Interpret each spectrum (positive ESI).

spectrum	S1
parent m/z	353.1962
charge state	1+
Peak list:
* 131.0858 -> 53 = C10H11+
* 133.1014 -> 42
* 145.1014 -> 52 = C11H13+
* 149.0963 -> 76 = C10H13O+
* 205.1226 -> 47 = C13H17O2+
* 243.1383 -> 69 = C16H19O2+
* 261.1486 -> 61 = C16H21O3+ (C3H8O3 lost)
* 293.1754 -> 100 = C17H25O4+ (C2H4O2 lost)
* 303.1595 -> 85 = C18H23O4+ (CH6O2 lost)
* 321.1699 -> 76 = C18H25O5+ (CH4O lost)
Interpretation: Ion formula probably C19H29O6+. Estimated probability 0.90. Retention 571 s.

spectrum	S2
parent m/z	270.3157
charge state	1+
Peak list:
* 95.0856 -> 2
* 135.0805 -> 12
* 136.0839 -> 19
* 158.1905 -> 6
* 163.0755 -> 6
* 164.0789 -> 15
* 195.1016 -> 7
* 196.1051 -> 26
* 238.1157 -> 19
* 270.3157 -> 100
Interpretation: Ion formula probably C18H40N+. This scan alone may not settle the call. Retention 572 s.

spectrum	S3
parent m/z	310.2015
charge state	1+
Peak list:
* 173.0964 -> 52
* 191.1068 -> 67 = C12H15O2+
* 201.0912 -> 58
* 219.1019 -> 96
* 233.1536 -> 56 = C15H21O2+ (C2H7NO2 lost)
* 247.1696 -> 61 = C16H23O2+ (CH5NO2 lost)
* 265.1801 -> 100 = C16H25O3+ (CH3NO lost)
* 275.1649 -> 46 = C17H23O3+ (H2O + NH3 lost)
* 293.1750 -> 73 = C17H25O4+ (NH3 lost)
* 310.2026 -> 81 = C17H28NO4+ precursor
Interpretation: C17H28NO4+; most likely C17H24O4 as [M+NH4]+. No structure assigned. Estimated probability 0.83. Retention 573 s.

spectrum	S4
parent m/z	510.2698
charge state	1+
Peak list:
* 93.0700 -> 32 = C7H9+
* 121.1013 -> 37 = C9H13+
* 131.0855 -> 33 = C10H11+
* 133.1014 -> 45
* 149.0964 -> 44 = C10H13O+
* 151.1119 -> 41 = C10H15O+
* 383.1855 -> 42 = C23H27O5+
* 425.1942 -> 54
* 443.2040 -> 100
* 461.2185 -> 33 = C25H33O8+ (CH7NO lost)
Interpretation: Ion formula probably C26H40NO9+. The call may need more than this one scan. Estimated probability 0.50. Retention 577 s.

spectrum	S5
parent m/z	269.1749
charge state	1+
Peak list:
* 107.0856 -> 30 = C8H11+
* 109.1012 -> 39 = C8H13+
* 131.0858 -> 43 = C10H11+
* 135.0806 -> 49 = C9H11O+
* 149.0964 -> 34 = C10H13O+
* 163.0757 -> 29
* 185.0963 -> 52 = C13H13O+ (C2H12O3 lost)
* 195.1015 -> 39 = C11H15O3+ (C4H10O lost)
* 195.1380 -> 100 = C12H19O2+ (C3H6O2 lost)
* 237.1115 -> 27
Interpretation: C15H25O4+; most likely C15H24O4 as [M+H]+. No structure assigned. Estimated probability 0.83. Retention 585 s.

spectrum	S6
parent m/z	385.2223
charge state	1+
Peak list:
* 83.0493 -> 70 = C5H7O+
* 85.0286 -> 42 = C4H5O2+
* 99.0441 -> 46 = C5H7O2+
* 111.0442 -> 48 = C6H7O2+
* 133.1012 -> 100
* 147.1169 -> 90 = C11H15+
* 151.1119 -> 99 = C10H15O+
* 175.1118 -> 34 = C12H15O+
* 193.1224 -> 29 = C12H17O2+
* 225.1485 -> 45 = C13H21O3+
Interpretation: C20H33O7+; most likely C20H32O7 as [M+H]+. No structure assigned. Estimated probability 0.88. Retention 587 s.

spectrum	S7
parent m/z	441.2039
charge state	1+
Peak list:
* 107.0857 -> 24 = C8H11+
* 221.1340 -> 25
* 253.1590 -> 29 = C18H21O+
* 295.1692 -> 25 = C20H23O2+
* 299.1642 -> 34 = C19H23O3+
* 313.1801 -> 54 = C20H25O3+
* 331.1468 -> 38 = C21H24KO+
* 349.1563 -> 100 = C21H26KO2+ (C3H8O3 lost)
* 367.1665 -> 56 = C21H28KO3+ (C3H6O2 lost)
* 423.1931 -> 30 = C24H32KO4+ (H2O lost)
Interpretation: Ion formula probably C24H34KO5+. Another ion of the same compound would help confirm this. Estimated probability 0.65. Retention 591 s.

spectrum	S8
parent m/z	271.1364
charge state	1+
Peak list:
* 107.0856 -> 12 = C8H11+
* 115.0577 -> 10 = C6H11S+
* 121.1012 -> 15 = C9H13+
* 131.0856 -> 100 = C10H11+
* 145.1013 -> 63 = C11H13+
* 149.0962 -> 76 = C10H13O+
* 163.1118 -> 32 = C11H15O+
* 191.1067 -> 35 = C12H15O2+ (C2H8OS lost)
* 205.1224 -> 31 = C13H17O2+ (CH6OS lost)
* 223.1330 -> 67 = C13H19O3+ (CH4S lost)
Interpretation: Ion formula probably C14H23O3S+. Estimated probability 0.75. Retention 596 s.

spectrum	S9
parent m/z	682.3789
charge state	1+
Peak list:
* 93.0700 -> 26 = C7H9+
* 107.0492 -> 15 = C7H7O+
* 121.0650 -> 15 = C8H9O+
* 123.0442 -> 10 = C7H7O2+
* 131.0857 -> 10 = C10H11+
* 149.0598 -> 25 = C9H9O2+
* 153.0912 -> 39 = C9H13O2+
* 167.0703 -> 13 = C9H11O3+
* 181.0862 -> 100 = C10H13O3+
* 199.0966 -> 27 = C10H15O4+
Interpretation: Ion formula probably C35H56NO12+. Estimated probability 0.72. Retention 602 s.

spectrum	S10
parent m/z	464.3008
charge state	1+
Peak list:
* 121.1013 -> 32 = C9H13+
* 133.1014 -> 43
* 145.1016 -> 43 = C11H13+
* 149.0965 -> 38 = C10H13O+
* 151.1119 -> 33 = C10H15O+
* 159.1171 -> 39 = C12H15+
* 171.1170 -> 48 = C13H15+
* 309.1487 -> 45
* 341.1754 -> 100
* 415.2114 -> 41
Interpretation: Ion formula probably C26H42NO6+. Estimated probability 0.79. Retention 604 s.

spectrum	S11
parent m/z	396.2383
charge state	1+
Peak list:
* 199.1116 -> 50 = C14H15O+
* 213.1273 -> 32 = C15H17O+
* 219.1013 -> 29 = C13H15O3+
* 223.1118 -> 38
* 237.1275 -> 25
* 241.1223 -> 100
* 247.0962 -> 39
* 255.1379 -> 24
* 273.1485 -> 62
* 315.1591 -> 80 = C19H23O4+ (C2H11NO2 lost)
Interpretation: C21H34NO6+; most likely C21H30O6 as [M+NH4]+. No structure assigned. Estimated probability 0.97. Retention 604 s.

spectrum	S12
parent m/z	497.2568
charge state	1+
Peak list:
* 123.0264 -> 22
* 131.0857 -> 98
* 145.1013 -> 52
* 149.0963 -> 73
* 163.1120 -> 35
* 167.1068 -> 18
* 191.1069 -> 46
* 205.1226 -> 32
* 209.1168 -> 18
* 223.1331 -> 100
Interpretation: Formula candidates: C26H41O7S+, score 0.83. Assuming C26H41O7S+: fragments: 223.1331 C13H19O3+, 209.1168 C12H17O3+, 205.1226 C13H17O2+, 191.1069 C12H15O2+, 167.1068 C10H15O2+, 163.1120 C11H15O+, 149.0963 C10H13O+, 145.1013 C11H13+, 131.0857 C10H11+, 123.0264 C7H7S+. Retention 608 s.

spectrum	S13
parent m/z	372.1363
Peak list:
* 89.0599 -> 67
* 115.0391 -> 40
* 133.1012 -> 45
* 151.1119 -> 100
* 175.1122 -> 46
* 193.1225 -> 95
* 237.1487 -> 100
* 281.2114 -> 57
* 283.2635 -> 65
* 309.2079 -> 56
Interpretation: Low-mass fragments fit 151.1119 C10H15O+, 115.0391 C5H7O3+, 89.0599 C4H9O2+. Often a marker: 89.0599 (polyethylene glycol unit); isomers are possible. Retention 611 s.

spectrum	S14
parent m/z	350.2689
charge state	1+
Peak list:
* 107.0857 -> 26 = C8H11+
* 119.0859 -> 28 = C9H11+
* 121.1014 -> 46 = C9H13+
* 145.1012 -> 32 = C11H13+
* 163.1121 -> 32 = C11H15O+
* 227.2004 -> 26 = C14H27O2+
* 283.1698 -> 100
* 301.1793 -> 26
* 315.1963 -> 50
* 350.2708 -> 30 = C21H36NO3+ precursor
Interpretation: Ion formula C21H36NO3+; adduct and structure open. Estimated probability 0.94. Retention 618 s.

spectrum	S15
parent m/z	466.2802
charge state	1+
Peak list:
* 119.0858 -> 42 = C9H11+
* 131.0856 -> 43 = C10H11+
* 133.1014 -> 79
* 147.1171 -> 100 = C11H15+
* 149.0964 -> 48 = C10H13O+
* 151.1119 -> 87 = C10H15O+
* 249.1859 -> 44 = C16H25O2+
* 357.2430 -> 54 = C23H33O3+
* 359.1858 -> 46
* 393.0460 -> 43
Interpretation: Ion formula probably C25H40NO7+. Estimated probability 0.81. Retention 620 s.

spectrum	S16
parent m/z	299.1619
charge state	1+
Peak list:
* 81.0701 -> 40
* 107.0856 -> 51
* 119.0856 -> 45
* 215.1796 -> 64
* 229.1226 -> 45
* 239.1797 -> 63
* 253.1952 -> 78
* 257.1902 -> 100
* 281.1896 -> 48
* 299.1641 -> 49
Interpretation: Ion formula probably C12H28O6P+. The call may need more than this one scan. Retention 621 s.

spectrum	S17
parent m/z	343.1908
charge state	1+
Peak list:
* 105.0336 -> 41 = C7H5O+
* 122.0965 -> 25
* 129.0547 -> 48 = C6H9O3+
* 163.0755 -> 54 = C10H11O2+
* 168.1024 -> 36
* 196.0970 -> 100
* 214.1077 -> 67
* 241.1226 -> 55 = C16H17O2+
* 311.1646 -> 76 = C20H23O3+ (CH4O lost)
* 343.1900 -> 36 = C21H27O4+ precursor
Interpretation: C21H27O4+; most likely C21H26O4 as [M+H]+. No structure assigned. Estimated probability 0.86. Retention 626 s.

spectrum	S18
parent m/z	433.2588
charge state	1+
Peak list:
* 105.0700 -> 17 = C8H9+
* 107.0856 -> 17 = C8H11+
* 131.0856 -> 100 = C10H11+
* 133.1013 -> 16
* 145.1013 -> 60 = C11H13+
* 149.0963 -> 100 = C10H13O+
* 163.1119 -> 36 = C11H15O+
* 191.1068 -> 40 = C12H15O2+
* 205.1225 -> 28 = C13H17O2+
* 223.1330 -> 73 = C13H19O3+
Interpretation: C25H37O6+; most likely C25H36O6 as [M+H]+. No structure assigned. Estimated probability 0.87. Retention 627 s.

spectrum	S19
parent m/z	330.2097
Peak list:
* 91.0544 -> 66 = C7H7+
* 101.0597 -> 31 = C5H9O2+
* 129.0548 -> 24 = C6H9O3+
* 149.0239 -> 25
* 169.1048 -> 100 = C10H17S+
* 229.1261 -> 50 = C12H21O2S+
* 263.2008 -> 46 = C17H27O2+ (H5NOS lost)
* 270.1887 -> 25 = C15H28NOS+ (C2H4O2 lost)
* 298.1283 -> 24
* 330.2096 -> 33 = C17H32NO3S+ precursor
Interpretation: C17H32NO3S+; most likely C17H31NO3S as [M+H]+. No structure assigned. Class: Carboxylic acids and derivatives. This scan alone may not settle the call. Estimated probability 0.86. Retention 627 s.

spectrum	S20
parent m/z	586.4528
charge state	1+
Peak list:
* 85.1015 -> 23 = C6H13+
* 89.0599 -> 100 = C4H9O2+
* 131.0857 -> 22 = C10H11+
* 133.0861 -> 56
* 133.1010 -> 21
* 147.1171 -> 15 = C11H15+
* 151.1118 -> 19 = C10H15O+
* 177.1128 -> 17 = C8H17O4+
* 209.1170 -> 34 = C12H17O3+
* 223.1327 -> 16 = C13H19O3+
Interpretation: Ion formula probably C29H64NO10+. Estimated probability 0.57. Retention 628 s.

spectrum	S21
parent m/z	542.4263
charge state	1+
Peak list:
* 85.1014 -> 20 = C6H13+
* 89.0599 -> 100 = C4H9O2+
* 131.0857 -> 14 = C10H11+
* 133.0861 -> 55
* 133.1012 -> 18
* 147.1171 -> 16 = C11H15+
* 151.1119 -> 22 = C10H15O+
* 177.1122 -> 15 = C8H17O4+
* 223.1327 -> 17 = C13H19O3+
* 225.1486 -> 32 = C13H21O3+
Interpretation: Ion formula probably C27H60NO9+. Estimated probability 0.57. Retention 629 s.
Chance of each structure for C27H56O9 [M+NH4]+: CCCCCCCCCCCOCCOCCOCCOCCOCCOCCOCCOCCO, p=0.13; CCCCCCCCCCCCOCOCCOCCOCCOCCOCCOCCOCCO, p=0.03; not listed, p=0.84

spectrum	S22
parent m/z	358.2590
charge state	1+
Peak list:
* 115.0390 -> 35 = C5H7O3+
* 137.0598 -> 18 = C8H9O2+
* 165.0548 -> 18 = C9H9O3+
* 193.1224 -> 45 = C12H17O2+
* 221.1174 -> 37
* 239.1280 -> 19
* 249.1851 -> 18 = C16H25O2+
* 253.1436 -> 60
* 281.2113 -> 79 = C17H29O3+ (C2H7NO2 lost)
* 309.2063 -> 100 = C18H29O4+ (CH7NO lost)
Interpretation: C19H36NO5+; most likely C19H32O5 as [M+NH4]+. No structure assigned. Estimated probability 0.85. Retention 630 s.

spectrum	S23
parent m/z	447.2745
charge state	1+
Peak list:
* 105.0701 -> 44 = C8H9+
* 123.0806 -> 50 = C8H11O+
* 133.1013 -> 88
* 145.1013 -> 51 = C11H13+
* 147.1170 -> 100 = C11H15+
* 149.0964 -> 45 = C10H13O+
* 151.1120 -> 44 = C10H15O+
* 165.1277 -> 59 = C11H17O+
* 191.1068 -> 87 = C12H15O2+
* 193.1225 -> 63 = C12H17O2+
Interpretation: [M+H]+ of C26H38O6; a weak lead is CCC=CCC1C(=O)CCC1CC(=O)OCCOC(=O)CC1CCC(=O)C1CC=CCC or something close to it. Estimated probability 0.50. Retention 632 s.

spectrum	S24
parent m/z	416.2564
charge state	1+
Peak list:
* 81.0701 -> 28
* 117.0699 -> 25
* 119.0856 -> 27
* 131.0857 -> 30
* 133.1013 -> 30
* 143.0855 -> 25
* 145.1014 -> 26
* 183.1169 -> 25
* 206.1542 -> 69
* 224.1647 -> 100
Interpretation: Formula candidates: C21H39NO5P+, score 0.30. Low-mass fragments fit 145.1014 C11H13+, 143.0855 C11H11+, 131.0857 C10H11+, 119.0856 C9H11+, 117.0699 C9H9+, 81.0701 C6H9+. Retention 633 s.

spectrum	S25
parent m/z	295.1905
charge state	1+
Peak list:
* 155.0704 -> 21 = C8H11O3+
* 179.1068 -> 100 = C11H15O2+
* 204.1102 -> 17
* 211.1327 -> 15 = C12H19O3+ (C5H8O lost)
* 221.1332 -> 18
* 221.1531 -> 91 = C14H21O2+ (C3H6O2 lost)
* 222.1209 -> 46
* 263.1644 -> 59 = C16H23O3+ (CH4O lost)
* 263.2003 -> 16
* 295.1925 -> 26 = C17H27O4+ precursor
Interpretation: C17H27O4+; most likely C17H26O4 as [M+H]+. No structure assigned. Estimated probability 0.76. Retention 634 s.

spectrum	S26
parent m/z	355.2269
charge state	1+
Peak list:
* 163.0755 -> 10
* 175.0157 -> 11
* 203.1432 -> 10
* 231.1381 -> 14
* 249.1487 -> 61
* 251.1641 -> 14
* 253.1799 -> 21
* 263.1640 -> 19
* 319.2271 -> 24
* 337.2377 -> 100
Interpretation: Ion formula probably C23H31O3+. Retention 637 s.

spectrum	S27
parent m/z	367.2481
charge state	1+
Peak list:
* 153.0551 -> 6 = C8H9O3+
* 181.0498 -> 5 = C9H9O4+
* 191.1068 -> 3
* 209.1175 -> 87 = C12H17O3+
* 219.1184 -> 8
* 237.1124 -> 100 = C13H17O4+
* 255.1230 -> 22 = C13H19O5+
* 293.1754 -> 20 = C17H25O4+ (C4H10O lost)
* 311.1857 -> 28 = C17H27O5+ (C4H8 lost)
* 335.1758 -> 4
Interpretation: C21H35O5+; most likely C21H34O5 as [M+H]+. No structure assigned. Estimated probability 0.86. Retention 639 s.

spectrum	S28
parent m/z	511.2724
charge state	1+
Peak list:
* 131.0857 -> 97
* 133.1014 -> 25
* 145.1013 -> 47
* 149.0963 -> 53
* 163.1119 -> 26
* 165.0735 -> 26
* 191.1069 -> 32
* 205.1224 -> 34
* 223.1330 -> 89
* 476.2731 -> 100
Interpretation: Low-mass fragments fit 163.1119 C11H15O+, 149.0963 C10H13O+, 145.1013 C11H13+, 131.0857 C10H11+. Retention 643 s.

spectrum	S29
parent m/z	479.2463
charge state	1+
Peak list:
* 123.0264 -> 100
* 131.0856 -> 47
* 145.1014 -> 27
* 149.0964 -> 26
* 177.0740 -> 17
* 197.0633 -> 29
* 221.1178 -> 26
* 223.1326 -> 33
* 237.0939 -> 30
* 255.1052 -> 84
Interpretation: Formula candidates: C26H39O6S+, score 0.34. Low-mass fragments fit 149.0964 C10H13O+, 145.1014 C11H13+, 131.0856 C10H11+. Retention 644 s.

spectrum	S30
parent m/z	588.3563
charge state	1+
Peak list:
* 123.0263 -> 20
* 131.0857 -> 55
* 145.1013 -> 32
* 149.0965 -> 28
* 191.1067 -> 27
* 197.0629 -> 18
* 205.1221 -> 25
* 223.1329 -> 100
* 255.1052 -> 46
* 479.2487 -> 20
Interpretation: Formula candidates: C30H54NO8S+, score 0.18. Low-mass fragments fit 149.0965 C10H13O+, 145.1013 C11H13+, 131.0857 C10H11+. Retention 644 s.

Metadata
Source given for the study: Ocean Environmental Samples
MS platform: Q Exactive
Run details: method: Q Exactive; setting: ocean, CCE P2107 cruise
Study: 220420 CCEP2107JA EnvMetabOrbi
